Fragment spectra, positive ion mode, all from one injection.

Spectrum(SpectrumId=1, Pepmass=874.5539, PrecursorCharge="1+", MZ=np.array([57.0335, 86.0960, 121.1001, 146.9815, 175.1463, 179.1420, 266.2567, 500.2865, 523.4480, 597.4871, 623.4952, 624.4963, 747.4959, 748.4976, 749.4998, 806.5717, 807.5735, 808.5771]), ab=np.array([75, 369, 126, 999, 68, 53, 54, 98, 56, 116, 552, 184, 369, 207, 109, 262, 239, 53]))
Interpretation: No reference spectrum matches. Formula: undetermined. Low-mass fragments fit 86.0960 C5H12N+, 57.0335 C3H5O+. Commonly read as 86.0960 (leucine or isoleucine immonium), though other structures fit. Elutes at 1264 s.

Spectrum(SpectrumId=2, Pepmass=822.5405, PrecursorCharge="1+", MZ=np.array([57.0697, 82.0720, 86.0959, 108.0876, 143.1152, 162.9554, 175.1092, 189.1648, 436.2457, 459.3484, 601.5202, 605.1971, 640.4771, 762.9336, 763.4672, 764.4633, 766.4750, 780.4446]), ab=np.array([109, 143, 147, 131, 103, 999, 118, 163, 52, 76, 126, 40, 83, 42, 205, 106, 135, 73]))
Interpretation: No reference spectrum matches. Formula: undetermined. Mass differences fit C3H9N to 763.4672. Low-mass fragments fit 57.0697 C4H9+. Elutes at 1260 s.

Spectrum(SpectrumId=3, Pepmass=806.5679, PrecursorCharge="1+", MZ=np.array([55.0541, 57.0333, 57.0700, 67.0542, 69.0702, 71.0733, 81.0696, 83.0860, 86.0966, 87.1000, 93.0701, 95.0856, 107.0849, 109.1009, 121.1010, 123.1161, 146.9814, 149.1310]), ab=np.array([110, 58, 84, 345, 274, 61, 411, 147, 636, 79, 74, 269, 81, 143, 120, 90, 999, 71]), label=["C4H7+", "C3H5O+", "C4H9+", "C5H7+", "C5H9+", "", "C6H9+", "C6H11+", "C5H12N+", "", "C7H9+", "C7H11+", "C8H11+", "C8H13+", "C9H13+", "C9H15+", "C2H5NaO4P+", ""])
Interpretation: Likely formula C44H82NO8P ([M+Na]+, ion C44H82NNaO8P+). Class: Glycerophospholipids. Elutes at 1259 s.

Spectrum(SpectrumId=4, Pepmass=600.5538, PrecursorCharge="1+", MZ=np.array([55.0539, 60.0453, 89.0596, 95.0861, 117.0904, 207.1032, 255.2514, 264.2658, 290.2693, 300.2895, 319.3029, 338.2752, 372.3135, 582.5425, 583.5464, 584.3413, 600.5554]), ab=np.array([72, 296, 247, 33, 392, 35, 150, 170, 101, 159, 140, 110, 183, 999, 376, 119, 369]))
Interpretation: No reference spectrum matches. Formula: undetermined. Mass differences fit H2O to 582.5425. Low-mass fragments fit 89.0596 C4H9O2+, 55.0539 C4H7+. Commonly read as 89.0596 (polyethylene glycol unit), though other structures fit. Elutes at 1256 s.

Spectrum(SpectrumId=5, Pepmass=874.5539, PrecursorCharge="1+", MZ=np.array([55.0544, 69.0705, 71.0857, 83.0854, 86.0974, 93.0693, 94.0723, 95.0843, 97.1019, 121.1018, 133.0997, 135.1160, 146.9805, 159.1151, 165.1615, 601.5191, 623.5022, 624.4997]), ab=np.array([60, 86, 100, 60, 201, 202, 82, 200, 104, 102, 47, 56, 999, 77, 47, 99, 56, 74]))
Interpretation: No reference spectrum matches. Formula: undetermined. Low-mass fragments fit 83.0854 C6H11+, 71.0857 C5H11+, 55.0544 C4H7+. Elutes at 1255 s.

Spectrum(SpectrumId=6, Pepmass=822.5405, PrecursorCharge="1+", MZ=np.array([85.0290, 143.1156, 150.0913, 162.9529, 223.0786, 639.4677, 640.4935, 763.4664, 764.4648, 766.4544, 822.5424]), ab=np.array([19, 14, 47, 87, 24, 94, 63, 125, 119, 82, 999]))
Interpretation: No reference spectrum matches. Formula: undetermined. Mass differences fit C3H9N to 763.4664. Low-mass fragments fit 150.0913 C9H12NO+. Elutes at 1256 s.

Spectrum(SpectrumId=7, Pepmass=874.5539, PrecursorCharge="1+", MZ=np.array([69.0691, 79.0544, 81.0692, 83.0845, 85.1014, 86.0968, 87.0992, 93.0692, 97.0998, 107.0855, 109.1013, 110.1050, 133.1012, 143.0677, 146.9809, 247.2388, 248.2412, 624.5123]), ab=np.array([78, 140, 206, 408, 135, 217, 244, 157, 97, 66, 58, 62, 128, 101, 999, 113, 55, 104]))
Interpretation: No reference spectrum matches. Formula: undetermined. Low-mass fragments fit 133.1012 C10H13+, 109.1013 C8H13+, 107.0855 C8H11+, 86.0968 C5H12N+, 85.1014 C6H13+, 79.0544 C6H7+. Commonly read as 86.0968 (leucine or isoleucine immonium), though other structures fit. Elutes at 1262 s.

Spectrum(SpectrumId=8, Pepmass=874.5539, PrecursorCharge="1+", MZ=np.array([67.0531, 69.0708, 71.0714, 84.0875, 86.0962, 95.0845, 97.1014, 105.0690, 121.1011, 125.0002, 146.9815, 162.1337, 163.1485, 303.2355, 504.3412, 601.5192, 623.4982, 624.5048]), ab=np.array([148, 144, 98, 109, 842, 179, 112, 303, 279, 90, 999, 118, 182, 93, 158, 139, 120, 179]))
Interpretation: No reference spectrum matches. Formula: undetermined. Low-mass fragments fit 163.1485 C12H19+, 121.1011 C9H13+, 97.1014 C7H13+, 86.0962 C5H12N+. Commonly read as 86.0962 (leucine or isoleucine immonium), though other structures fit. Elutes at 1267 s.

Spectrum(SpectrumId=9, Pepmass=806.5679, PrecursorCharge="1+", MZ=np.array([86.0964, 95.0847, 109.1010, 146.9814, 177.1621, 467.2533, 601.5211, 602.5168, 623.5003, 624.5038, 747.4941, 748.4966, 749.5009, 750.5043, 804.9746, 806.5684]), ab=np.array([67, 13, 6, 72, 8, 5, 19, 7, 58, 31, 150, 80, 18, 9, 7, 999]), label=["C5H12N+", "C7H11+", "C8H13+", "C2H5NaO4P+", "", "", "C39H69O4+", "", "", "", "C41H73NaO8P+ loss of C3H9N", "", "", "", "", "precursor"])
Interpretation: Ion formula probably C44H82NNaO8P+. Class: Glycerophospholipids. Elutes at 1268 s.

Spectrum(SpectrumId=10, Pepmass=822.5405, PrecursorCharge="1+", MZ=np.array([67.0530, 81.0706, 86.0966, 87.1002, 95.0830, 109.1006, 143.1197, 162.9558, 230.0584, 245.2252, 337.3183]), ab=np.array([333, 236, 999, 299, 224, 249, 104, 394, 47, 143, 211]), label=["", "C6H9+", "C5H12N+", "", "", "C8H13+", "", "", "", "", ""])
Interpretation: Ion formula probably C47H78NNaO7P+. This scan alone may not settle the call. Elutes at 1267 s.

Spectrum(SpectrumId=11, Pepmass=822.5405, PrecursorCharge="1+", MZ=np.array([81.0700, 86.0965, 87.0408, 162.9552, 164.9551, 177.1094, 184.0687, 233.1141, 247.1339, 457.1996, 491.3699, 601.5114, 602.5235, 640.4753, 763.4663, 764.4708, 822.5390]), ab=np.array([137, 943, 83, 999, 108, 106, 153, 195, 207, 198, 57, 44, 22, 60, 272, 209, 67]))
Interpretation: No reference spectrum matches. Formula: undetermined. Mass differences fit C3H9N to 763.4663. Low-mass fragments fit 86.0965 C5H12N+, 81.0700 C6H9+. Commonly read as 86.0965 (leucine or isoleucine immonium), though other structures fit. Elutes at 1256 s.

Spectrum(SpectrumId=12, Pepmass=822.5405, PrecursorCharge="1+", MZ=np.array([89.0590, 143.1158, 162.9552, 163.1491, 223.0824, 229.2065, 494.2962, 533.4291, 541.3730, 616.5045, 617.5096, 712.4830, 762.5660, 763.4656, 764.4639, 783.5834, 807.2794, 822.5381]), ab=np.array([150, 56, 211, 93, 96, 41, 43, 53, 24, 36, 21, 17, 49, 332, 140, 14, 46, 999]), label=["", "", "", "C12H19+", "", "", "C31H43O3P+•", "", "", "", "C46H65+", "", "", "C44H69NaO7P+ loss of C3H9N", "C43H68NNaO7P+ loss of C4H10", "", "", "precursor"])
Interpretation: Ion formula probably C47H78NNaO7P+. This scan alone may not settle the call. Elutes at 1263 s.

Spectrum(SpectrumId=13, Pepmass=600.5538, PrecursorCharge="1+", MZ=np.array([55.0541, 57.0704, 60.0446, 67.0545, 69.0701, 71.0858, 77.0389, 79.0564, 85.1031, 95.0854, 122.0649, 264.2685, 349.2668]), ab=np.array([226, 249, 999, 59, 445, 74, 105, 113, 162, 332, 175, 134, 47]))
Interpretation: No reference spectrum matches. Formula: undetermined. Low-mass fragments fit 95.0854 C7H11+, 77.0389 C6H5+, 71.0858 C5H11+, 69.0701 C5H9+, 67.0545 C5H7+, 60.0446 C2H6NO+, 55.0541 C4H7+. Elutes at 1257 s.

Spectrum(SpectrumId=14, Pepmass=822.5405, PrecursorCharge="1+", MZ=np.array([60.0808, 86.0965, 87.0990, 123.1147, 128.0955, 143.1168, 162.9549, 164.9532, 184.0717, 249.1040, 435.0609, 462.2801, 491.2840, 601.5230, 763.4679, 764.4703, 766.1639, 807.5731]), ab=np.array([62, 373, 217, 109, 96, 106, 999, 224, 171, 80, 64, 82, 73, 79, 93, 106, 77, 53]), label=["C3H10N+", "C5H12N+", "", "", "", "", "", "", "", "", "", "", "", "", "C44H69NaO7P+ loss of C3H9N", "", "", ""])
Interpretation: Ion formula probably C47H78NNaO7P+. This scan alone may not settle the call. Elutes at 1267 s.

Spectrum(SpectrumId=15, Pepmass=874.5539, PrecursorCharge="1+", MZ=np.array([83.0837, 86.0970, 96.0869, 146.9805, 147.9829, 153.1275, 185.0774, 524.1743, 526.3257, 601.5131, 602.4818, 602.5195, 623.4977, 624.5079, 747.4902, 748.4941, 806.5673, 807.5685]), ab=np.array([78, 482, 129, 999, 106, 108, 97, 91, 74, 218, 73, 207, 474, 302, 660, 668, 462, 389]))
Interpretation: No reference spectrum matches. Formula: undetermined. Low-mass fragments fit 153.1275 C10H17O+. Elutes at 1260 s.

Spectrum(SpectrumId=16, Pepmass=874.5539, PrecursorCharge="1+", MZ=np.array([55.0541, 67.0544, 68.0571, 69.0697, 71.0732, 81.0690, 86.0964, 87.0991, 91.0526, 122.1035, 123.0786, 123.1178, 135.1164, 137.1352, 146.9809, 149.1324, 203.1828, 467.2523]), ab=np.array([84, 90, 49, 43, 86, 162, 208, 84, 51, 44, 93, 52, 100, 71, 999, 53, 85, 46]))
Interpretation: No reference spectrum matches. Formula: undetermined. Low-mass fragments fit 149.1324 C11H17+, 86.0964 C5H12N+, 67.0544 C5H7+, 55.0541 C4H7+. Commonly read as 86.0964 (leucine or isoleucine immonium), though other structures fit. Elutes at 1265 s.

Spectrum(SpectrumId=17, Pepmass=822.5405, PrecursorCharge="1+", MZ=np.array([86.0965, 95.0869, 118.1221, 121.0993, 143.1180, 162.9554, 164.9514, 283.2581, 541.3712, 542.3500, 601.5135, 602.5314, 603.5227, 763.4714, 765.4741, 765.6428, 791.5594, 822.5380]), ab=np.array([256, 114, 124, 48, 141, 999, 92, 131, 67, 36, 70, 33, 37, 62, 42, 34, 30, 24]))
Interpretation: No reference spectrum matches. Formula: undetermined. Low-mass fragments fit 143.1180 C7H15N2O+, 86.0965 C5H12N+. Commonly read as 86.0965 (leucine or isoleucine immonium), though other structures fit. Elutes at 1255 s.

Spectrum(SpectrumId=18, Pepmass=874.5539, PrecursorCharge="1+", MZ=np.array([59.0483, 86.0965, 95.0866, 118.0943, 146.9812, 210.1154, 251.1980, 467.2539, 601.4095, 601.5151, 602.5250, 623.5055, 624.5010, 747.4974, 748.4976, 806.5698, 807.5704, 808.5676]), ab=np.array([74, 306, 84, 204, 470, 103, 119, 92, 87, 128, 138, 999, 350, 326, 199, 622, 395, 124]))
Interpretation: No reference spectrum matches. Formula: undetermined. Low-mass fragments fit 86.0965 C5H12N+. Elutes at 1267 s.

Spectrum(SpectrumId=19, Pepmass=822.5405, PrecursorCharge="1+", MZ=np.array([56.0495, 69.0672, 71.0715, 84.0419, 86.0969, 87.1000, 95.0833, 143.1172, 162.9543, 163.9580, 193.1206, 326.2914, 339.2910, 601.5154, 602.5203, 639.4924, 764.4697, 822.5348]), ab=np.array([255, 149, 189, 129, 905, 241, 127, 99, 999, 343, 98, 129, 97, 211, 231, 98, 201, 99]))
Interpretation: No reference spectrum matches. Formula: undetermined. Low-mass fragments fit 86.0969 C5H12N+, 56.0495 C3H6N+. Commonly read as 86.0969 (leucine or isoleucine immonium), though other structures fit. Elutes at 1261 s.

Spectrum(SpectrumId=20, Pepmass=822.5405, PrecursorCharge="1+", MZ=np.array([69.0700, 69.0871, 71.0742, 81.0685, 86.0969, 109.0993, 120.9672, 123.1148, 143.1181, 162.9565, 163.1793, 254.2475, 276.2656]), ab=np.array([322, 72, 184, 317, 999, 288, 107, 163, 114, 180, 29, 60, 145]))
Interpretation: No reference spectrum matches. Formula: undetermined. Low-mass fragments fit 143.1181 C7H15N2O+, 86.0969 C5H12N+, 69.0700 C5H9+. Commonly read as 86.0969 (leucine or isoleucine immonium), though other structures fit. Elutes at 1260 s.

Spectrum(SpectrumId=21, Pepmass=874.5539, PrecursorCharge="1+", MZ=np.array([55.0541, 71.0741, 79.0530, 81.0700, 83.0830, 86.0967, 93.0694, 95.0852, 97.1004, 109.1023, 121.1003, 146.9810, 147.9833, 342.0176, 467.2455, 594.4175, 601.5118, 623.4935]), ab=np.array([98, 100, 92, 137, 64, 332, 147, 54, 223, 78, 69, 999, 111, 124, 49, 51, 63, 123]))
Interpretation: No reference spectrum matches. Formula: undetermined. Low-mass fragments fit 95.0852 C7H11+, 86.0967 C5H12N+, 81.0700 C6H9+, 55.0541 C4H7+. Commonly read as 86.0967 (leucine or isoleucine immonium), though other structures fit. Elutes at 1260 s.

Spectrum(SpectrumId=22, Pepmass=806.5679, PrecursorCharge="1+", MZ=np.array([55.0544, 57.0703, 67.0544, 69.0698, 71.0732, 79.0544, 81.0697, 83.0859, 86.0965, 87.0997, 91.0540, 93.0693, 95.0851, 97.1005, 107.0854, 109.1005, 121.1008, 146.9815]), ab=np.array([163, 43, 239, 115, 39, 49, 224, 175, 827, 50, 68, 71, 260, 72, 64, 146, 47, 999]), label=["C4H7+", "C4H9+", "C5H7+", "C5H9+", "", "C6H7+", "C6H9+", "C6H11+", "C5H12N+", "", "C7H7+", "C7H9+", "C7H11+", "C7H13+", "C8H11+", "C8H13+", "C9H13+", "C2H5NaO4P+"])
Interpretation: Likely formula C44H82NO8P ([M+Na]+, ion C44H82NNaO8P+). Class: Glycerophospholipids. Elutes at 1258 s.

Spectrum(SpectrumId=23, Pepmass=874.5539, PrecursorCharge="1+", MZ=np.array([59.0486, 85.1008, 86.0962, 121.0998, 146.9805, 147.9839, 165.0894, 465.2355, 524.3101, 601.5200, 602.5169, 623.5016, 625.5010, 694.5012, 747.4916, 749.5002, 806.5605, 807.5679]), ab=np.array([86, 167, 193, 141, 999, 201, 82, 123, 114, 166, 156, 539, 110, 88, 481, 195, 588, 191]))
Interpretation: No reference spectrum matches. Formula: undetermined. Low-mass fragments fit 86.0962 C5H12N+, 85.1008 C6H13+. Commonly read as 86.0962 (leucine or isoleucine immonium), though other structures fit. Elutes at 1265 s.

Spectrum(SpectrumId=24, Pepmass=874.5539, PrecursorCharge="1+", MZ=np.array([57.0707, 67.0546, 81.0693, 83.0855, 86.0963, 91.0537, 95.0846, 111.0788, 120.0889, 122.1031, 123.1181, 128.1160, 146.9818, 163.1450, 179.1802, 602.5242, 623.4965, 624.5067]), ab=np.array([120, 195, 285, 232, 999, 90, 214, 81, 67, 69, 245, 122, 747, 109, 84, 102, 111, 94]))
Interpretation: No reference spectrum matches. Formula: undetermined. Low-mass fragments fit 86.0963 C5H12N+, 83.0855 C6H11+, 67.0546 C5H7+. Commonly read as 86.0963 (leucine or isoleucine immonium), though other structures fit. Elutes at 1256 s.

Spectrum(SpectrumId=25, Pepmass=822.5405, PrecursorCharge="1+", MZ=np.array([60.0803, 69.0703, 71.0714, 86.0957, 87.0972, 95.0859, 143.1179, 162.9545, 236.1517, 743.8099, 777.6998]), ab=np.array([699, 321, 411, 999, 387, 179, 353, 438, 103, 112, 87]), label=["C3H10N+", "C5H9+", "", "C5H12N+", "", "C7H11+", "", "", "", "", ""])
Interpretation: Ion formula probably C47H78NNaO7P+. This scan alone may not settle the call. Elutes at 1263 s.

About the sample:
Organism: Tolypocladium inflatum
MS platform: 6545 Q-TOF LC/MS
Preparation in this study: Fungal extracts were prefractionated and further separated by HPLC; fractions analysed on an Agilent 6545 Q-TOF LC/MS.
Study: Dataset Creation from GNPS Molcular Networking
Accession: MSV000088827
